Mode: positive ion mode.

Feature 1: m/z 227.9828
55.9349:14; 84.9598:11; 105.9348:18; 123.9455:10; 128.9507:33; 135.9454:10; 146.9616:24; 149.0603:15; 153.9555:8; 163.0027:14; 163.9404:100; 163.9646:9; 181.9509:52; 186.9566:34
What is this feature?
Reads as inorganic or metal-containing ion. (p = 0.80). Eluted at 2.3 min.

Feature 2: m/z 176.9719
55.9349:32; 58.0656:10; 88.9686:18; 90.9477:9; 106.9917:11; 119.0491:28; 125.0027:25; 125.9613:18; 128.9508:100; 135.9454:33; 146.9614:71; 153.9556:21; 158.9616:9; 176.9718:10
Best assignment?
Reads as inorganic or metal-containing ion. (p = 0.80). Eluted at 2.4 min.

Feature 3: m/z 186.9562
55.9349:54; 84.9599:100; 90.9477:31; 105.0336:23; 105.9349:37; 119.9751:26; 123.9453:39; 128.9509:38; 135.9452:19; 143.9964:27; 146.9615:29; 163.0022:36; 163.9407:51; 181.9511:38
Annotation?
Reads as inorganic or metal-containing ion. (p = 0.80). Eluted at 2.9 min.

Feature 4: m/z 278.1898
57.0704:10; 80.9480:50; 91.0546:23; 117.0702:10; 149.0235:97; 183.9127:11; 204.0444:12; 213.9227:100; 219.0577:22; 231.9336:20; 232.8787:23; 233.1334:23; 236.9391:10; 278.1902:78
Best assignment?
Tentative composition C20H24N+. Much of the strong signal is not assigned to this ion. Eluted at 2.9 min.

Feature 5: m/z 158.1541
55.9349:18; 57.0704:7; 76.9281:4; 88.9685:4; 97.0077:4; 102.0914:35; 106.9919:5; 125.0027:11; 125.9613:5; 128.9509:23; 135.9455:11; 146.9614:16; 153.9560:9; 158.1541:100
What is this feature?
Ion C9H20NO+, likely [M+H]+ of C9H19NO; structure open. Eluted at 3.2 min.

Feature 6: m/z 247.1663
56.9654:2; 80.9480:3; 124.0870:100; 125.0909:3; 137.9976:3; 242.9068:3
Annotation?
Tentative composition C12H19N6+. This scan alone may not settle the call. (p = 0.79). Eluted at 3.4 min.
Peak assignments: 124.0870 = C6H10N3+

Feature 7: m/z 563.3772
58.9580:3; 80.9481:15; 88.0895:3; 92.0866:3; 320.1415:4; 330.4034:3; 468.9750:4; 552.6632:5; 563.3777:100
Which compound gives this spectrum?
Composition C27H56NaO10+; not identified further. This ion alone may not settle the call. Eluted at 3.5 min.

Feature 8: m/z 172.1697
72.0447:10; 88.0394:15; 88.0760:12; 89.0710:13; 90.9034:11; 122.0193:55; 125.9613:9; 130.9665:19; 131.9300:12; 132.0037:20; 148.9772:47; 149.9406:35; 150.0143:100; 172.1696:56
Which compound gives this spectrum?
Ion C10H22NO+, likely [M+H]+ of C10H21NO; structure open. Much of the strong signal is not assigned to this ion. Eluted at 3.6 min.

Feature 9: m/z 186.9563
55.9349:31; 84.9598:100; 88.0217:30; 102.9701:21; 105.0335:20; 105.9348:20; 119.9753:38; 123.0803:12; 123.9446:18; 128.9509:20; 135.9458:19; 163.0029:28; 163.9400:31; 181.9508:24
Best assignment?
Reads as inorganic or metal-containing ion. (p = 0.80). Eluted at 3.6 min.

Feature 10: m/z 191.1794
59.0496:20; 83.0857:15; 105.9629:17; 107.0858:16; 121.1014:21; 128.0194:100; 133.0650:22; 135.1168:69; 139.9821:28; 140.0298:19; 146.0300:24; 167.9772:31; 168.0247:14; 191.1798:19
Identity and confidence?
Tentative composition C14H23+. Much of the strong signal is not assigned to this ion. Eluted at 3.7 min.

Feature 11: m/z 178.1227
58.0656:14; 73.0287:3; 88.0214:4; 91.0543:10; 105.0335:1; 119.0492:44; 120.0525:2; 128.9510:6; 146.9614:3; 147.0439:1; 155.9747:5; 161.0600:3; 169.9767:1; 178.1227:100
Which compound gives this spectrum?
[M]+ of C11H16NO, probably trimethyl(phenacyl)azanium, C[N+](C)(C)CC(=O)c1ccccc1. (p = 0.75). Eluted at 3.9 min.
Possible structures for C11H16NO [M]+ (probability): trimethyl(phenacyl)azanium, C[N+](C)(C)CC(=O)c1ccccc1 (0.75) | none of these (0.25)
Peak assignments: 178.1227 = C11H16NO+ (precursor) | 119.0492 = C8H7O+ from *CC(=O)c1ccccc1 | 91.0543 = C7H7+ | 58.0656 = C3H8N+ dimethyliminium

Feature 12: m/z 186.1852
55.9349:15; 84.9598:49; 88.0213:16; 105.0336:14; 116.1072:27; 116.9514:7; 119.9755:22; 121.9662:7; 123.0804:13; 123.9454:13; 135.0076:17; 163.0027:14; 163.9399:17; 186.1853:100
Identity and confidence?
Ion C11H24NO+, likely [M+H]+ of C11H23NO; structure open. Much of the strong signal is not assigned to this ion. Eluted at 4.0 min.

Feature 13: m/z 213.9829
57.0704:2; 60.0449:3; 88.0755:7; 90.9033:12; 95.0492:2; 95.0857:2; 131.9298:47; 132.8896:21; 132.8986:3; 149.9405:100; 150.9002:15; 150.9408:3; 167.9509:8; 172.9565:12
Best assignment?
Reads as inorganic or metal-containing ion. (p = 0.80). Eluted at 4.3 min.

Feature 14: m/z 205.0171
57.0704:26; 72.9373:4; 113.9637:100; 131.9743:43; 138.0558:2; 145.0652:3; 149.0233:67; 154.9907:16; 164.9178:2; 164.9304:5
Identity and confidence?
Reads as inorganic or metal-containing ion. This scan alone may not settle the call. (p = 0.78). Eluted at 4.6 min.

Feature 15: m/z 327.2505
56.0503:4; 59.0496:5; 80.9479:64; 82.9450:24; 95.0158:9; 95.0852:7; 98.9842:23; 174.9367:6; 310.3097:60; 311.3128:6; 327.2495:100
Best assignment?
Composition C17H36NaO4+; not identified further. This ion alone may not settle the call. Eluted at 4.7 min.

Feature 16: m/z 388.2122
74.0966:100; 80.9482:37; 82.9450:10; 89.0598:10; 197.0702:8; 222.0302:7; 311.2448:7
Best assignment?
Unassigned. Eluted at 4.7 min.

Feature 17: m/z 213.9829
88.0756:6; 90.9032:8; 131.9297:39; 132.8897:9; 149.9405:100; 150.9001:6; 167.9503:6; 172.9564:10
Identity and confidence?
Reads as inorganic or metal-containing ion. (p = 0.80). Eluted at 4.7 min.

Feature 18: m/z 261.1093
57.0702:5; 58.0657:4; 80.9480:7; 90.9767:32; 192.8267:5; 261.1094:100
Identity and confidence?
Composition C13H18NaO4+; not identified further. This ion alone may not settle the call. Eluted at 4.7 min.

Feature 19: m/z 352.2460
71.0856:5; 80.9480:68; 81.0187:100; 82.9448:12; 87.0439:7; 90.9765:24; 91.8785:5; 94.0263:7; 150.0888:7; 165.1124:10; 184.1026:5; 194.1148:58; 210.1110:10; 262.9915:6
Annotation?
Ion C18H35NNaO4+, likely [M+Na]+ of C18H35NO4; structure open. (p = 0.74). Eluted at 4.8 min.
Possible structures for C18H35NO4 [M+Na]+ (probability): CCCCCCCCC1OOC(CCCCCCCC(N)=O)O1 (in silico) (0.18) | none of these (0.82)
Peak assignments: 210.1110 = C9H17NNaO3+ | 194.1148 = C9H17NNaO2+ | 165.1124 = C7H17O4+ | 150.0888 = C7H13NNaO+ | 94.0263 = C3H5NNaO+ | 87.0439 = C4H7O2+ | 81.0187 = CH5O4+ | 71.0856 = C5H11+

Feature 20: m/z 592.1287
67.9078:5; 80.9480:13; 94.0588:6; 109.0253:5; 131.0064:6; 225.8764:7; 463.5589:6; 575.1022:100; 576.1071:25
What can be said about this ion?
Neutral losses: NH3 to 575.1022. Formula candidates: C24H30BrF3N3O6+ (67% of fragment height). Eluted at 5.0 min.

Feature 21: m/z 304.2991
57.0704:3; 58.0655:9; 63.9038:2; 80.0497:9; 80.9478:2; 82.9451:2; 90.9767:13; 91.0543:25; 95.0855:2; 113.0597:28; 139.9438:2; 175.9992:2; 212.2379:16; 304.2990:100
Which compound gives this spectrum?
[M]+ of C21H38N: Benzododecinium, CCCCCCCCCCCC[N+](C)(C)Cc1ccccc1, or an isomer much like it. Class: Benzene and substituted derivatives. (p = 0.97). Eluted at 5.0 min.
Possible structures for C21H38N [M]+ (probability): Benzododecinium, CCCCCCCCCCCC[N+](C)(C)Cc1ccccc1 (0.97) | none of these (0.03)
Peak assignments: 304.2990 = C21H38N+ (precursor) | 212.2379 = C14H30N+ | 95.0855 = C7H11+ | 91.0543 = C7H7+ | 80.0497 = C5H6N+ | 58.0655 = C3H8N+ | 57.0704 = C4H9+

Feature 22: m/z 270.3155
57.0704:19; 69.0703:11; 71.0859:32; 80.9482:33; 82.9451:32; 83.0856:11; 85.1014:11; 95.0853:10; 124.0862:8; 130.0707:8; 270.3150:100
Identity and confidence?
Composition C18H40N+; not identified further. This scan alone may not settle the call. Eluted at 5.1 min.

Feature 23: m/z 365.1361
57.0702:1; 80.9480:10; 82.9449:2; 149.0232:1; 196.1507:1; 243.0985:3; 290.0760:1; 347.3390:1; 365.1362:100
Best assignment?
Composition C20H22NaO5+; not identified further. This ion alone may not settle the call. Eluted at 5.1 min.

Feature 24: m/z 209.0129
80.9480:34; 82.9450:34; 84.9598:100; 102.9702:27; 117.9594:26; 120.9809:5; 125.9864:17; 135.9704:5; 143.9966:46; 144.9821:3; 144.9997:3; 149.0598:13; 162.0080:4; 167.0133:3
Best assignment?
Reads as inorganic or metal-containing ion. (p = 0.80). Eluted at 5.2 min.

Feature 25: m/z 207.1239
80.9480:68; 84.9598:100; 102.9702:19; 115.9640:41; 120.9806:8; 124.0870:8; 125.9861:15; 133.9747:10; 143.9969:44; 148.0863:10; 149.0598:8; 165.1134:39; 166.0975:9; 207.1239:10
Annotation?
Composition C10H15N4O+; not identified further. This ion alone may not settle the call. Much of the strong signal is not assigned to this ion. Eluted at 5.2 min.

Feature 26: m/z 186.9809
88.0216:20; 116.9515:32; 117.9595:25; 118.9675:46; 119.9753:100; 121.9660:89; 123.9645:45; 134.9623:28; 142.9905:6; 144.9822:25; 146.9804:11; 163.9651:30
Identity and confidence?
Reads as inorganic or metal-containing ion. (p = 0.80). Eluted at 5.4 min.

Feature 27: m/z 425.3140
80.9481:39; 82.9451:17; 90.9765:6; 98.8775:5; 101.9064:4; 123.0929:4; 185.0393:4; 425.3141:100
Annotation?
Composition C25H42N2NaO2+; not identified further. This ion alone may not settle the call. Eluted at 5.5 min.

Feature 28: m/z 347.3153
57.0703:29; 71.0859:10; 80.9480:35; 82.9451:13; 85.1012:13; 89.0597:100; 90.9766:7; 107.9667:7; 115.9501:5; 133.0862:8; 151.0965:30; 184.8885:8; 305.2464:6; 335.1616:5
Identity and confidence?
Tentative composition C20H43O4+. This ion alone may not settle the call. (p = 0.55). Eluted at 5.5 min.
Peak assignments: 151.0965 = C6H15O4+ | 85.1012 = C6H13+ | 71.0859 = C5H11+ | 57.0703 = C4H9+

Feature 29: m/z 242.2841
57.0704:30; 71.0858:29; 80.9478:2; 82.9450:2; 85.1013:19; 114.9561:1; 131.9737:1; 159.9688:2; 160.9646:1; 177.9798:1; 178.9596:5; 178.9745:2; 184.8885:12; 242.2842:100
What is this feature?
Composition C16H36N+; not identified further. Class: Organonitrogen compounds. This scan alone may not settle the call. (p = 0.97). Eluted at 5.5 min.
Peak assignments: 242.2842 = C16H36N+ (precursor) | 85.1013 = C6H13+ | 71.0858 = C5H11+ | 57.0704 = C4H9+

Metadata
Organism: Leptospira
Mass spectrometer: Q Exactive
Preparation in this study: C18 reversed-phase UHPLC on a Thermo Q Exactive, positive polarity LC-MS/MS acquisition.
Sample metadata: method: C18 RP-UHPLC Q Exactive positive mode
MassIVE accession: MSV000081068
